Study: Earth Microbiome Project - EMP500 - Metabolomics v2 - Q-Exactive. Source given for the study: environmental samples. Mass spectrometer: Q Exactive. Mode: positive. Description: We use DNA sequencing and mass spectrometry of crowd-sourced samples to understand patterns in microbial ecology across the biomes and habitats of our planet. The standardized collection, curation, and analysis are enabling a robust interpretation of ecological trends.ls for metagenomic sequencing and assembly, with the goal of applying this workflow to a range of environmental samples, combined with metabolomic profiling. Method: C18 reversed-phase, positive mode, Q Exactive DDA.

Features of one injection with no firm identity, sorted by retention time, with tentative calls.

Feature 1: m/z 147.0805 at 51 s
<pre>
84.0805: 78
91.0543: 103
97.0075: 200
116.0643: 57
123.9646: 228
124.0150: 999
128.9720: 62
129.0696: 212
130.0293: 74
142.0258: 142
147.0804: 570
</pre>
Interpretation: Composition C10H11O+; not identified further. Much of the strong signal is not assigned to this ion.

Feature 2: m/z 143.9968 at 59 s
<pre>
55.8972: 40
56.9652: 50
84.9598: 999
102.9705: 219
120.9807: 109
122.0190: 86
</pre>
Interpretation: Likely inorganic or metal-containing ion. Confidence 0.80.

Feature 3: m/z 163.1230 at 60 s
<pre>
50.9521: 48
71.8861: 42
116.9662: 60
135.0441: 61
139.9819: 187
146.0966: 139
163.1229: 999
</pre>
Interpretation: Best ion formula, uncertain: C10H15N2+.

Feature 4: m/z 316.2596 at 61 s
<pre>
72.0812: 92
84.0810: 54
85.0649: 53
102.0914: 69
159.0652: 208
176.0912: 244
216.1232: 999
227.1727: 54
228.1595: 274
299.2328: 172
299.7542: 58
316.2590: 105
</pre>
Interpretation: Composition C16H34N3O3+; not identified further. A better scan would help confirm this.

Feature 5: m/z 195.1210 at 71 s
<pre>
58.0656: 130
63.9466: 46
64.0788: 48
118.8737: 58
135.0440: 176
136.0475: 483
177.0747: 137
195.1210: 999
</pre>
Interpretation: Best ion formula, uncertain: C11H16NO2+. The selected precursor is its M+1 isotope peak.

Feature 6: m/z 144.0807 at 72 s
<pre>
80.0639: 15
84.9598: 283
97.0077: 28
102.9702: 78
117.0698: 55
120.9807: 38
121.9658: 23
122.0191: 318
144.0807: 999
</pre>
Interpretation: Composition C10H10N+; not identified further. A better scan would help confirm this.

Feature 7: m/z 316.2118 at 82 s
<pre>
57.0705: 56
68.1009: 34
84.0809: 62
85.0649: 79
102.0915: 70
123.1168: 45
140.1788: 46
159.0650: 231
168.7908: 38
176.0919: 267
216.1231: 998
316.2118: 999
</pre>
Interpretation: [M+H]+ of C16H29NO5; best candidate, uncertain: COC(=O)CCC(=O)OCCN1C(C)(C)CC(O)CC1(C)C. Confidence 0.64.
Fragment ions: 57.0705: C4H9+; 84.0809: C5H10N+; 85.0649: C5H9O+; 102.0915: C5H12NO+; 123.1168: C9H15+; 159.0650: C7H11O4+; 176.0919: C7H14NO4+; 216.1231: C10H18NO4+; 316.2118: C16H30NO5+ (precursor)
Structure candidates for C16H29NO5 [M+H]+, most likely first: COC(=O)CCC(=O)OCCN1C(C)(C)CC(O)CC1(C)C (64%); C=C(CC(=O)OC)OOCCN1C(C)(C)CC(O)CC1(C)C (6%); COC(=O)CCC(=O)OCCN1C(C)(C)CCC(O)C1(C)C (3%); not listed (27%)

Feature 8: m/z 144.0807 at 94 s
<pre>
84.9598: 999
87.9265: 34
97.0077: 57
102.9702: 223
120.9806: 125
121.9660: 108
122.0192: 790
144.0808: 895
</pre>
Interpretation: Composition C10H10N+; not identified further. A better scan would help confirm this. Much of the strong signal is not assigned to this ion.

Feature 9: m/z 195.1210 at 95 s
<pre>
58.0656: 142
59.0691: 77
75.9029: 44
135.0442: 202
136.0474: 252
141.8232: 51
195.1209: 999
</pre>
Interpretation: Composition C11H16NO2+; not identified further. The selected precursor is its M+1 isotope peak.

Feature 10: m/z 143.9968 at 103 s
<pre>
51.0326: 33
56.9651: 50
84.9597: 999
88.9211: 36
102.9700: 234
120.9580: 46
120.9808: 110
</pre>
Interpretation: Likely calcium adduct ion: CaC4H5N2Na+. Confidence 0.80.

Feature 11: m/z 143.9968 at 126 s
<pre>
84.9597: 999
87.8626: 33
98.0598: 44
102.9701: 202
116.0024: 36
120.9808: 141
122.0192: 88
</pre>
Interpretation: Likely inorganic or metal-containing ion. Confidence 0.80.

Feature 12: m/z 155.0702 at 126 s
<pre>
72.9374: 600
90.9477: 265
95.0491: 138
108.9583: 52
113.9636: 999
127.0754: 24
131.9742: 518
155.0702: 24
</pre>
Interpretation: Composition C8H11O3+; not identified further. Much of the strong signal is not assigned to this ion.

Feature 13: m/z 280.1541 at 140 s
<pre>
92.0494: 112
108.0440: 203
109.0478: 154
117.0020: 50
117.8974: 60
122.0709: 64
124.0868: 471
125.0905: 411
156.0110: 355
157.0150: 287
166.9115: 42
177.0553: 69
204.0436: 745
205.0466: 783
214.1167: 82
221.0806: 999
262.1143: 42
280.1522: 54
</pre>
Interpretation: [M]+ of C15H22NO4; best candidate, uncertain: Feruloylcholine, COc1cc(C=CC(=O)OCC[N+](C)(C)C)ccc1O.

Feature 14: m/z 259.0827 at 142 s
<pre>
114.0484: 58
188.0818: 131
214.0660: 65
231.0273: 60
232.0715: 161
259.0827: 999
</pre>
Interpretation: Ion C12H11N4O3+, likely [M+H]+ of C12H10N4O3; structure open. Confidence 0.86.
Fragment ions: 188.0818: C10H10N3O+ (loss of C2HNO2); 232.0715: C11H10N3O3+ (loss of HCN); 259.0827: C12H11N4O3+ (precursor)
Structure candidates for C12H10N4O3 [M+H]+, most likely first: Cn1c2nc3ccccc3[n+](=O)c-2c([O-])n(C)c1=O (12%); Cc1cc2[nH]c3nc(=O)[nH]c(=O)c-3nc2c(O)c1C (in silico) (11%); 9-hydroxy-7,8-dimethyl-1H-benzo[g]pteridine-2,4-dione, Cc1cc2nc3c(=O)[nH]c(=O)nc-3[nH]c2c(O)c1C (in silico) (4%); not listed (73%)

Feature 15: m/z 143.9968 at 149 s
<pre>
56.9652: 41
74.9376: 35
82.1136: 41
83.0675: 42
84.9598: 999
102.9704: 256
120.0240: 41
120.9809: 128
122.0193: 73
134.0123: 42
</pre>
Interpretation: Likely inorganic or metal-containing ion. Confidence 0.80.
